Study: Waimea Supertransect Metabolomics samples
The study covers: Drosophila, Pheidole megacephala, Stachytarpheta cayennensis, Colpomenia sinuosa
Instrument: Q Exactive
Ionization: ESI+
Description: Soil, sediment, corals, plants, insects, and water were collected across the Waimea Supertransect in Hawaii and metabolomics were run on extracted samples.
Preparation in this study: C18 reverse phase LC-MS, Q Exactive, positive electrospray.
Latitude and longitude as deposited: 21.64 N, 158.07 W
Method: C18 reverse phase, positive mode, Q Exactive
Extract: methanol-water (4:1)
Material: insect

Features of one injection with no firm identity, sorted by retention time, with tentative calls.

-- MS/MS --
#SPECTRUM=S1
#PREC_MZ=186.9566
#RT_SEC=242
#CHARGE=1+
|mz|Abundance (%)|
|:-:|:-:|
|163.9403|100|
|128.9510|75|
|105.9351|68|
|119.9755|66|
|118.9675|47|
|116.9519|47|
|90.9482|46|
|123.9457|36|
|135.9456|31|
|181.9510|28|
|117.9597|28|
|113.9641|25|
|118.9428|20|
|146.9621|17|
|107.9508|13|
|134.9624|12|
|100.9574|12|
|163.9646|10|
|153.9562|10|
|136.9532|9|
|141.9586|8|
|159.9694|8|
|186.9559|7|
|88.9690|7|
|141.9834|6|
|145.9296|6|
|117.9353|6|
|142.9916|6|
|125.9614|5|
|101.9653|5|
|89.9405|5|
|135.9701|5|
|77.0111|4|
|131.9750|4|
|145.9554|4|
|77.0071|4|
Likely inorganic or metal-containing ion.

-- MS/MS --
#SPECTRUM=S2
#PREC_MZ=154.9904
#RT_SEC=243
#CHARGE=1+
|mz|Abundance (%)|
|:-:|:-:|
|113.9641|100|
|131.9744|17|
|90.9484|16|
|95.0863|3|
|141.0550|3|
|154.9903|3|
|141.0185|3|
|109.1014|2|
Probably not a sample metabolite as such: iron adduct ion, FeC4H7N2O+.

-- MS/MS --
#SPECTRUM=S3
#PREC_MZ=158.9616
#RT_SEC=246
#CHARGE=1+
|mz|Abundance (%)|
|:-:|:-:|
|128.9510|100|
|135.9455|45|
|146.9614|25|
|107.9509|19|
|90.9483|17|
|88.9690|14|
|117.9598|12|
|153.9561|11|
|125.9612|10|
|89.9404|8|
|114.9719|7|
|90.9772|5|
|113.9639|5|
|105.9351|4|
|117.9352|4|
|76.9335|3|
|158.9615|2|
Likely inorganic or metal-containing ion.

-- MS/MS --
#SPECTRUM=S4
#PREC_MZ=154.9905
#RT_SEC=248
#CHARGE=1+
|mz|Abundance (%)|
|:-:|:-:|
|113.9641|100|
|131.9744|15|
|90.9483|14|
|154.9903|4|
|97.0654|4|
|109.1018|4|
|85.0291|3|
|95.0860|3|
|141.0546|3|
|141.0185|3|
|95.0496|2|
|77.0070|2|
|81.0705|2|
Probably not a sample metabolite as such: iron adduct ion, FeC4H7N2O+.

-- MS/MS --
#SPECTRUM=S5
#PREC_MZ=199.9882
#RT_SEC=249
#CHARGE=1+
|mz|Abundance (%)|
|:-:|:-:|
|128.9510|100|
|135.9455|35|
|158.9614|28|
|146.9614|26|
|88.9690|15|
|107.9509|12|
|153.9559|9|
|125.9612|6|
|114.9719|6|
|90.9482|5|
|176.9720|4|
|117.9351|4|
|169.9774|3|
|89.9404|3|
Likely inorganic or metal-containing ion.

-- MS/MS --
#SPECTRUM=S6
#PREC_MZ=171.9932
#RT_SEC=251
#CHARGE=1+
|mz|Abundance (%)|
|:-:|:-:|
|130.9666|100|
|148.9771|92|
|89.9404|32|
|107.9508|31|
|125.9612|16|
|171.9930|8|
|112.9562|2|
Likely inorganic or metal-containing ion.

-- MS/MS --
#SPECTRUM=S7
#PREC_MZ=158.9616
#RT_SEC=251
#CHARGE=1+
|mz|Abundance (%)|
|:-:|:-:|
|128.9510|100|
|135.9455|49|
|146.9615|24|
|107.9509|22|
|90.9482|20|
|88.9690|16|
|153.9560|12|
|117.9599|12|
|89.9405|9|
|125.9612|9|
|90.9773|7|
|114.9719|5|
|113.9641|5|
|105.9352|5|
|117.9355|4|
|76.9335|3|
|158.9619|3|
Likely inorganic or metal-containing ion.

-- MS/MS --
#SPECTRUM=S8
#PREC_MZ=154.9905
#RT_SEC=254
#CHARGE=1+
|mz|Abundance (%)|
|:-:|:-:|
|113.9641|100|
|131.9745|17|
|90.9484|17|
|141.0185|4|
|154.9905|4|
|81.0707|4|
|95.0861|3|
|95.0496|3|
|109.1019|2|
Probably not a sample metabolite as such: iron adduct ion, FeC4H7N2O+.

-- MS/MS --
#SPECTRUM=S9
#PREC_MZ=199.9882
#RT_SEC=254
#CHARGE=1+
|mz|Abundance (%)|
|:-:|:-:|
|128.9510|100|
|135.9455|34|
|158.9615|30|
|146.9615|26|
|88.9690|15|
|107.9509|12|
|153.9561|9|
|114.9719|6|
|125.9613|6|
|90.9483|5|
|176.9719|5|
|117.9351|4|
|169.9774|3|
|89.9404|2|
Likely inorganic or metal-containing ion.

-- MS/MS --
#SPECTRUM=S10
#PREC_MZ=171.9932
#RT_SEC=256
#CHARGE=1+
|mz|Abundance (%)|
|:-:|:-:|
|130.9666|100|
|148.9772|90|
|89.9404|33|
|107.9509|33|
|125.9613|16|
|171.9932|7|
Likely inorganic or metal-containing ion.

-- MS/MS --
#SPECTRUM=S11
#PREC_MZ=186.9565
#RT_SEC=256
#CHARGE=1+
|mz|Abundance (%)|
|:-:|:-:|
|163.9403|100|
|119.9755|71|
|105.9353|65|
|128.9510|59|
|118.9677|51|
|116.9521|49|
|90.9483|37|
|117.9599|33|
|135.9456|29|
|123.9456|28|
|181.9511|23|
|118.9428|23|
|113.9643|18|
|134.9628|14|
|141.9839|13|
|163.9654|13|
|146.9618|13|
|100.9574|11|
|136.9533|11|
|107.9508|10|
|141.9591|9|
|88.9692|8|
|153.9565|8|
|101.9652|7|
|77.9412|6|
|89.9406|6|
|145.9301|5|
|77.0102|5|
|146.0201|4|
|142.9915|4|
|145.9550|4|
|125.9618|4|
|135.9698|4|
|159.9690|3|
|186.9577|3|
Likely inorganic or metal-containing ion.

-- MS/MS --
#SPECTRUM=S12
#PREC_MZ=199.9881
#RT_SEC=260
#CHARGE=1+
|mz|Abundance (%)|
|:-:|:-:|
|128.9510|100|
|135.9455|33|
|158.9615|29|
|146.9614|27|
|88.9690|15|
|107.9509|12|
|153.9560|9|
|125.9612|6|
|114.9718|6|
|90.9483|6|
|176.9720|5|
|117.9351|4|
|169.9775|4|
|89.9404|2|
Likely inorganic or metal-containing ion.

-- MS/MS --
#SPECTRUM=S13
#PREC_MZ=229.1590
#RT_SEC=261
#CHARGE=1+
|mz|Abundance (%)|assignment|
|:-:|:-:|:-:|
|229.1595|100|C16H21O+ precursor|
|185.1321|32||
|211.1488|27|C16H19+ (loss of H2O)|
|163.9409|22||
|164.9426|21||
|129.0701|19|C10H9+ (loss of C6H12O)|
|131.0860|16|C10H11+ (loss of C6H10O)|
|143.0860|13|C11H11+ (loss of C5H10O)|
|91.0549|13|C7H7+ (loss of C9H14O)|
|79.0550|13|C6H7+ (loss of C10H14O)|
|169.1012|13|C13H13+ (loss of C3H8O)|
|93.0706|12|C7H9+ (loss of C9H12O)|
|133.1014|12|C10H13+ (loss of C6H8O)|
|201.1634|12||
|105.0705|12|C8H9+ (loss of C8H12O)|
|107.0862|11|C8H11+ (loss of C8H10O)|
|117.0702|11|C9H9+ (loss of C7H12O)|
|81.0705|11|C6H9+ (loss of C10H12O)|
|128.9516|10||
|147.0813|10|C10H11O+ (loss of C6H10)|
|105.9352|9||
|145.1015|9|C11H13+ (loss of C5H8O)|
|119.0858|9|C9H11+ (loss of C7H10O)|
|157.1015|8|C12H13+ (loss of C4H8O)|
|159.1171|7|C12H15+ (loss of C4H6O)|
|164.9669|7||
|90.9777|7||
|177.8776|7||
|187.9579|7||
|76.9459|5||
|79.0661|5||
Composition C16H21O+; not identified further.

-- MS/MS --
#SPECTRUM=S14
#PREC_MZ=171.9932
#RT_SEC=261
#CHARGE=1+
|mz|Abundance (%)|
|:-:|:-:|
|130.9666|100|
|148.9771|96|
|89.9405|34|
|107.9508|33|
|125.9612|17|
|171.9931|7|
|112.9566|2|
Likely inorganic or metal-containing ion.

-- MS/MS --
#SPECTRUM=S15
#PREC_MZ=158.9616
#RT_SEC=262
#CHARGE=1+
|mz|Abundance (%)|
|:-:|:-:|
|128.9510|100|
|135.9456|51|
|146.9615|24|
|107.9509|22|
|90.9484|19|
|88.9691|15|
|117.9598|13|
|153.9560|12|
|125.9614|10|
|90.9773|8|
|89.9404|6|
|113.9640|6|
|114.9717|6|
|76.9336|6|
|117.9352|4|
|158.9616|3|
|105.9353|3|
Likely inorganic or metal-containing ion.

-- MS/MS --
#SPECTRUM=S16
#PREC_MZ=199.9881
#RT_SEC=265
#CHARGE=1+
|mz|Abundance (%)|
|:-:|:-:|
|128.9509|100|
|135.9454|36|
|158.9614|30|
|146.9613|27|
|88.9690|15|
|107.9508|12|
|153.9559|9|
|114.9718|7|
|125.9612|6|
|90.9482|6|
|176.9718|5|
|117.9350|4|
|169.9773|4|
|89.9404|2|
Likely inorganic or metal-containing ion.
